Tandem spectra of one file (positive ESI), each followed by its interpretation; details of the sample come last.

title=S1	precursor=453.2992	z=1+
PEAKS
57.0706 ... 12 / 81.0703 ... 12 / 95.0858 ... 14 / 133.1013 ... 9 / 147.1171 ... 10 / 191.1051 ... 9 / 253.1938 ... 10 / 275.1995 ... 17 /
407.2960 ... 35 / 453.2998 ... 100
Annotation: Tentative composition C29H41O4+. It comes off at 425 s.
Peak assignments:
  453.2998 precursor
  407.2960 C28H39O2+ (loss of CH2O2)
  147.1171 C11H15+
  133.1013 C10H13+
  95.0858 C7H11+
  81.0703 C6H9+
  57.0706 C4H9+

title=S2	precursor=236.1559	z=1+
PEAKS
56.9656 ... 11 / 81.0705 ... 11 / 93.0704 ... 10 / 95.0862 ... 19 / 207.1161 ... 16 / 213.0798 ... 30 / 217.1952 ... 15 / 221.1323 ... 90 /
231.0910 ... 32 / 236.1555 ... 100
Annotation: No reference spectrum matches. No formula scored well. It comes off at 398 s.

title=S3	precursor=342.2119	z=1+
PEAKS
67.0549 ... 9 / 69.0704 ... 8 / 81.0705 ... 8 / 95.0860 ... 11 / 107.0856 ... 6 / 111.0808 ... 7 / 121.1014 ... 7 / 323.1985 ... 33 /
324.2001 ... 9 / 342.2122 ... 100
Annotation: C20H30NaO3+; most likely C20H30O3 as [M+Na]+. No structure assigned. What was isolated is the M+1 isotope of that ion. It comes off at 358 s.

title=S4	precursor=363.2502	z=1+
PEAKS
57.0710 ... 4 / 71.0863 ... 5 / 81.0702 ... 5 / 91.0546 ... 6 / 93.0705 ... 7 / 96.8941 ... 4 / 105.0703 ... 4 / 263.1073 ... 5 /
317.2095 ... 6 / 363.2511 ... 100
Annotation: Tentative composition C20H36NaO4+. It comes off at 380 s.
Peak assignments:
  363.2511 precursor
  317.2095 C18H30NaO3+ (loss of C2H6O)
  105.0703 C8H9+
  93.0705 C7H9+
  91.0546 C7H7+
  81.0702 C6H9+
  71.0863 C5H11+
  57.0710 C4H9+

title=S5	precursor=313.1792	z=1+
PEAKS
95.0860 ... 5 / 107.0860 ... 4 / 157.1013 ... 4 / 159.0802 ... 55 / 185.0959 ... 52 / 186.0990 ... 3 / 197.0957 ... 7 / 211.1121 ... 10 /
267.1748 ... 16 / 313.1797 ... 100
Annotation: C20H25O3+; most likely C20H24O3 as [M+H]+. No structure assigned. Class: Prenol lipids. It comes off at 413 s.
Peak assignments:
  313.1797 precursor
  267.1748 C19H23O+ (loss of CH2O2)
  211.1121 C15H15O+
  197.0957 C14H13O+
  185.0959 C13H13O+
  159.0802 C11H11O+
  157.1013 C12H13+
  107.0860 C8H11+
  95.0860 C7H11+
Structure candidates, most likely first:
  C=C(C)c1ccc2c(c1)C(=O)CC1C(C)(C(=O)O)CCCC21C as [M+H]+ (in silico): 0.09
  15-Hydroxy-7-oxodehydroabietic acid, CC(C)(O)c1ccc2c(c1)C(=O)CC1C(C)(C(=O)O)CCCC21C as [M+H-H2O]+: 0.08
  none of these: 0.83

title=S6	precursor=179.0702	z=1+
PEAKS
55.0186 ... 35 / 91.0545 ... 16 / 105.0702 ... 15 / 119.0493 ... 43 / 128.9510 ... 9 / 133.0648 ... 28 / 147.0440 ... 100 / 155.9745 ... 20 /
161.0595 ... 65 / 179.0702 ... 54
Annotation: Likely Coniferyl aldehyde, COc1cc(C=CC=O)ccc1O or a close isomer (C10H10O3, [M+H]+). Class: Phenols. It comes off at 464 s.
Peak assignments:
  179.0702 precursor
  161.0595 C10H9O2+ (loss of H2O)
  147.0440 C9H7O2+ (loss of CH4O)
  133.0648 C9H9O+ (loss of CH2O2)
  119.0493 C8H7O+ (loss of C2H4O2)
  105.0702 C8H9+ (loss of C2H2O3)
  91.0545 C7H7+ (loss of C3H4O3)
  55.0186 C3H3O+
Structure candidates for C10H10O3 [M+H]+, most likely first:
  Coniferyl aldehyde, COc1cc(C=CC=O)ccc1O: 0.24
  3-(3-hydroxy-4-methoxyphenyl)prop-2-enal, COc1ccc(C=CC=O)cc1O: 0.07
  3-(2-hydroxy-3-methoxyphenyl)prop-2-enal, COc1cccc(C=CC=O)c1O: 0.04
  none of these: 0.65

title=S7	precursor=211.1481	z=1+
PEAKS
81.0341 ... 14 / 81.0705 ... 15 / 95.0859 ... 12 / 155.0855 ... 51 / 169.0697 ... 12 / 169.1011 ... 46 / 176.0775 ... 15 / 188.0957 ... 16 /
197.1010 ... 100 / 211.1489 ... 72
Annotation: The ion is C16H19+. It comes off at 370 s.
Peak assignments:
  211.1489 precursor
  169.1011 C13H13+ (loss of C3H6)
  155.0855 C12H11+ (loss of C4H8)
  95.0859 C7H11+
  81.0705 C6H9+

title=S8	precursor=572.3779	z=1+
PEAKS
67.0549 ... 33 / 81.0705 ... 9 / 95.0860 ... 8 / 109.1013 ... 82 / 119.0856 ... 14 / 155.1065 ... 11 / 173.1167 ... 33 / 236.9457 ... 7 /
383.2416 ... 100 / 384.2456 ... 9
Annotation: The ion is C30H54NO9+. It comes off at 419 s.
Peak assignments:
  173.1167 C9H17O3+
  155.1065 C9H15O2+
  119.0856 C9H11+
  109.1013 C8H13+
  95.0860 C7H11+
  81.0705 C6H9+
  67.0549 C5H7+

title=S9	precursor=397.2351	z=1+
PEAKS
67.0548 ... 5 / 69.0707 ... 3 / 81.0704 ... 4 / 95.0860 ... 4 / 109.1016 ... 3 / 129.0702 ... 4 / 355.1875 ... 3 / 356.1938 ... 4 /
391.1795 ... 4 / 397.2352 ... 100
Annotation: Tentative composition C23H34NaO4+. Another ion of the same compound would help confirm this. It comes off at 370 s.
Peak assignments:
  397.2352 precursor
  129.0702 C10H9+
  109.1016 C8H13+
  95.0860 C7H11+
  81.0704 C6H9+
  69.0707 C5H9+
  67.0548 C5H7+

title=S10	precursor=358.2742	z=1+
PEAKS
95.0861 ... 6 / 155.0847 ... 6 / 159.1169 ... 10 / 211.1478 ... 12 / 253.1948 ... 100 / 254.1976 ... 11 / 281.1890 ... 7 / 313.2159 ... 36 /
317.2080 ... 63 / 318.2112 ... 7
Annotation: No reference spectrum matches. No formula scored well. Small ions: 159.1169 C12H15+, 95.0861 C7H11+. It comes off at 399 s.

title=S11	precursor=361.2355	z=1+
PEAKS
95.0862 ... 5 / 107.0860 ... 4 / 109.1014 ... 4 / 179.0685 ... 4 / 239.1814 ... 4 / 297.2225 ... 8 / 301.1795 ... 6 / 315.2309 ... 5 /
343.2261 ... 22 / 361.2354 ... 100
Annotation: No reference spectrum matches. No formula scored well. Neutral losses: H2O to 343.2261, CH2O2 to 315.2309. Small ions: 109.1014 C8H13+, 107.0860 C8H11+, 95.0862 C7H11+. It comes off at 345 s.

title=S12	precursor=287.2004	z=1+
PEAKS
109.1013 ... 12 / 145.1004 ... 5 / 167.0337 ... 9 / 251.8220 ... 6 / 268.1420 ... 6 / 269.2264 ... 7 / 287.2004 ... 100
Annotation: Tentative composition C19H27O2+. It comes off at 453 s.

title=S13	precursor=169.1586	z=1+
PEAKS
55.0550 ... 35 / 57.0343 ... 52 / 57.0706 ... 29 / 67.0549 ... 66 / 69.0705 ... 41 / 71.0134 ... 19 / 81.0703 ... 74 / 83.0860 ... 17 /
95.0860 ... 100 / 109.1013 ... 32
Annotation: C11H21O+; most likely C11H20O as [M+H]+. No structure assigned. It comes off at 411 s.
Peak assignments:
  109.1013 C8H13+ (loss of C3H8O)
  95.0860 C7H11+ (loss of C4H10O)
  83.0860 C6H11+ (loss of C5H10O)
  81.0703 C6H9+ (loss of C5H12O)
  69.0705 C5H9+
  67.0549 C5H7+
  57.0706 C4H9+
  57.0343 C3H5O+
  55.0550 C4H7+
Structure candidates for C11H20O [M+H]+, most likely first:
  2-undecenal, CCCCCCCCC=CC=O: 0.29
  none of these: 0.71

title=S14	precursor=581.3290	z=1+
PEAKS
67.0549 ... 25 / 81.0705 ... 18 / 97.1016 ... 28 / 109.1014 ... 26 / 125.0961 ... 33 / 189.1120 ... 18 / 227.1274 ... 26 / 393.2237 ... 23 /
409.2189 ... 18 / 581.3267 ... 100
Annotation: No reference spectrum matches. No formula scored well. Small ions: 125.0961 C8H13O+, 109.1014 C8H13+, 97.1016 C7H13+, 81.0705 C6H9+, 67.0549 C5H7+. It comes off at 356 s.

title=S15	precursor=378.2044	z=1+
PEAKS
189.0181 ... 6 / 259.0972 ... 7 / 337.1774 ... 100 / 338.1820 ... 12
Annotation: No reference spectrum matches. Ranked ion formulas (unconfirmed): C17H33NO6P+, score 0.11. It comes off at 366 s.

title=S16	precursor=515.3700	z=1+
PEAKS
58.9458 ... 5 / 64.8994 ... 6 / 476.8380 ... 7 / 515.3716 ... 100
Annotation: Tentative composition C30H52NaO5+. Another ion of the same compound would help confirm this. It comes off at 410 s.

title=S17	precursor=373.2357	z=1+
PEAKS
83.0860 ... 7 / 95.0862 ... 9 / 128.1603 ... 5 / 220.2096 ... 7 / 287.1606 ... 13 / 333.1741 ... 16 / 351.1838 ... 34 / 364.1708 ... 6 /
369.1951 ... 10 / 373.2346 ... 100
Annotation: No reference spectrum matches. No formula scored well. Small ions: 95.0862 C7H11+, 83.0860 C6H11+. It comes off at 393 s.

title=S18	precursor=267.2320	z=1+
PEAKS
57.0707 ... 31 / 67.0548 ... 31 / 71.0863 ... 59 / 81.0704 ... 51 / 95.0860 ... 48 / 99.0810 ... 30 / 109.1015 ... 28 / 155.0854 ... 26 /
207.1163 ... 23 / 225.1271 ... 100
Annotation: The ion is C17H31O2+. It comes off at 409 s.
Peak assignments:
  109.1015 C8H13+
  99.0810 C6H11O+
  95.0860 C7H11+
  81.0704 C6H9+
  71.0863 C5H11+
  67.0548 C5H7+
  57.0707 C4H9+

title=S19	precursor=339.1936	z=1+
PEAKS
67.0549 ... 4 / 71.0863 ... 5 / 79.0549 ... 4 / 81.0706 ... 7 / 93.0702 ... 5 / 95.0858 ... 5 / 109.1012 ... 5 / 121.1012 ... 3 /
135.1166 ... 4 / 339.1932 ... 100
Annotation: Tentative composition C20H28NaO3+. It comes off at 379 s.
Peak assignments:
  339.1932 precursor
  135.1166 C10H15+
  121.1012 C9H13+
  109.1012 C8H13+
  95.0858 C7H11+
  93.0702 C7H9+
  81.0706 C6H9+
  79.0549 C6H7+
  71.0863 C5H11+
  67.0549 C5H7+

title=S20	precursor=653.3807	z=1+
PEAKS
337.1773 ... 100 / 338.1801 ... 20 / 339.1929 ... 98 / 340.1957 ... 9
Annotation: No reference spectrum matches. Ranked ion formulas (unconfirmed): C32H58N2NaO8S+, score 0.39. It comes off at 365 s.

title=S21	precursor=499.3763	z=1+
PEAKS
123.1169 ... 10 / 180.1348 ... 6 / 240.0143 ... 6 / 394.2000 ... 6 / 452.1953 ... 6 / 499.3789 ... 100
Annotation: Tentative composition C30H52NaO4+. It comes off at 474 s.

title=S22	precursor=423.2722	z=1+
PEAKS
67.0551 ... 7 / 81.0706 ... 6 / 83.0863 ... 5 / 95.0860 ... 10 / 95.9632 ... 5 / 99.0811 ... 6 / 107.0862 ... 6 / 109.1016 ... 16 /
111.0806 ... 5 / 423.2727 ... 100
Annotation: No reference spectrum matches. No formula scored well. Small ions: 111.0806 C7H11O+, 109.1016 C8H13+, 107.0862 C8H11+, 99.0811 C6H11O+, 95.0860 C7H11+, 81.0706 C6H9+. It comes off at 369 s.

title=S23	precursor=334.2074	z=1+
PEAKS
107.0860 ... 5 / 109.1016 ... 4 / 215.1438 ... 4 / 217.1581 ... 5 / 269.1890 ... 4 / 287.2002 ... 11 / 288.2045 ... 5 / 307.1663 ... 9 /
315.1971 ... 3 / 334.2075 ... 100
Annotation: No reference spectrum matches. No formula scored well. Small ions: 109.1016 C8H13+, 107.0860 C8H11+. It comes off at 370 s.

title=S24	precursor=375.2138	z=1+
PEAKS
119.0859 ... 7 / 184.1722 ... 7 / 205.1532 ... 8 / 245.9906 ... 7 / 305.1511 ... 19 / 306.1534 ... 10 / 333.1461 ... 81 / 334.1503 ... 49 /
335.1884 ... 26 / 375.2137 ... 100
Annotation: Tentative composition C20H32NaO5+. Another ion of the same compound would help confirm this. It comes off at 378 s.

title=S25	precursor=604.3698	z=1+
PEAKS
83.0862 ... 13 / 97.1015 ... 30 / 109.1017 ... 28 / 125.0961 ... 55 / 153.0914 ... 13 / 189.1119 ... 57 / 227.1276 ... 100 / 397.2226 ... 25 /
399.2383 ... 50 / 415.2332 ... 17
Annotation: Tentative composition C30H54NO11+. It comes off at 357 s.
Peak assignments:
  415.2332 C21H35O8+
  399.2383 C21H35O7+
  397.2226 C21H33O7+
  227.1276 C12H19O4+
  189.1119 C9H17O4+
  153.0914 C9H13O2+
  125.0961 C8H13O+
  109.1017 C8H13+
  97.1015 C7H13+
  83.0862 C6H11+

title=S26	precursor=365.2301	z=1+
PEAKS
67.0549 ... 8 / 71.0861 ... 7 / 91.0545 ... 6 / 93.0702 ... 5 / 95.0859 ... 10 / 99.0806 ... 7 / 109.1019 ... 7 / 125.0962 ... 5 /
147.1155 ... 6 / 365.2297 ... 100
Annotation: Tentative composition C19H34NaO5+. Another ion of the same compound would help confirm this. It comes off at 411 s.
Peak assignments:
  365.2297 precursor
  125.0962 C8H13O+
  109.1019 C8H13+
  99.0806 C6H11O+
  95.0859 C7H11+
  93.0702 C7H9+
  91.0545 C7H7+
  71.0861 C5H11+
  67.0549 C5H7+

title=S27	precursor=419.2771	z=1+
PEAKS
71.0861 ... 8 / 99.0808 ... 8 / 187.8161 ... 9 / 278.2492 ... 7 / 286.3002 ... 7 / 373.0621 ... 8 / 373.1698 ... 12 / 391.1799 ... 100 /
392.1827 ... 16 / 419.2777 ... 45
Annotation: Tentative composition C23H40NaO5+. Another ion of the same compound would help confirm this. Some main peaks are unassigned, so the spectrum may be mixed. It comes off at 404 s.

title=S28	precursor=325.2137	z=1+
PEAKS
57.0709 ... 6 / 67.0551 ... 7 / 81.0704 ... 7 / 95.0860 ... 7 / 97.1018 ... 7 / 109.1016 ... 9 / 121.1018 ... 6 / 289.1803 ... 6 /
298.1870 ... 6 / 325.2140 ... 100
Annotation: C20H30NaO2+; most likely C20H30O2 as [M+Na]+. No structure assigned. Class: Prenol lipids. It comes off at 363 s.
Peak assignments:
  325.2140 precursor
  121.1018 C9H13+
  109.1016 C8H13+
  97.1018 C7H13+
  95.0860 C7H11+
  81.0704 C6H9+
  67.0551 C5H7+
  57.0709 C4H9+
Structure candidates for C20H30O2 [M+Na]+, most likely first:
  peretinoin, CC(C)=CCCC(C)=CCCC(C)=CC=CC(C)=CC(=O)O: 0.46
  none of these: 0.54

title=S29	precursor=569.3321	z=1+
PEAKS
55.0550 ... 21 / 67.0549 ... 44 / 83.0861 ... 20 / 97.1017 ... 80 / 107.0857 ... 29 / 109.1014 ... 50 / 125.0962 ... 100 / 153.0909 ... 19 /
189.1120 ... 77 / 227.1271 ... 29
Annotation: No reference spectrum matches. Ranked ion formulas (unconfirmed): C30H49O10+, score 0.85. Top candidate: [M+H]+ of C30H48O10. Under C30H49O10+: fragment formulas: 189.1120 C9H17O4+, 153.0909 C9H13O2+, 125.0962 C8H13O+, 109.1014 C8H13+, 107.0857 C8H11+, 97.1017 C7H13+, 83.0861 C6H11+, 67.0549 C5H7+, 55.0550 C4H7+. It comes off at 357 s.

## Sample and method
MS platform: Q Exactive
This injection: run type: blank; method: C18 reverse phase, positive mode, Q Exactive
Dataset: ONR Primary - Stool and Plasma
MassIVE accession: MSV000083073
